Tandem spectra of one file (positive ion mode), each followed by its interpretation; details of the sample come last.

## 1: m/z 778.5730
392.2559 [100.0][C19H39NO5P+]  387.2379 [30.1]  760.5541 [15.0]  420.2679 [7.9][C31H34N+]  654.5446 [6.6]  734.5223 [5.4]  653.4890 [4.9][C38H70O6P+ loss of C7H11NO]  637.5670 [3.6]  735.4943 [3.3]  294.2724 [2.5]  184.0873 [2.1]
Interpretation: Composition C45H81NO7P+; not identified further. Class: Glycerophospholipids. This scan alone may not settle the call. (p = 0.97). RT = 1349 s

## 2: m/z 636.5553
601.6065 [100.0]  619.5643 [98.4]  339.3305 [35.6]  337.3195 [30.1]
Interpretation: Ion formula probably C39H74NO5+. This scan alone may not settle the call. Much of the strong signal is not assigned to this ion. RT = 1357 s

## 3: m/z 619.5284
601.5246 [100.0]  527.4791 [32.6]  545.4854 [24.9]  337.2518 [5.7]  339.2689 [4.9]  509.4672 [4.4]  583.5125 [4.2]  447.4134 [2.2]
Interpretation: Composition C39H71O5+; not identified further. This scan alone may not settle the call. RT = 1351 s

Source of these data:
Instrument: LTQ Velos ETD
Run type: pooled QC
Method: LC-MS/MS lipidomics positive mode
Study: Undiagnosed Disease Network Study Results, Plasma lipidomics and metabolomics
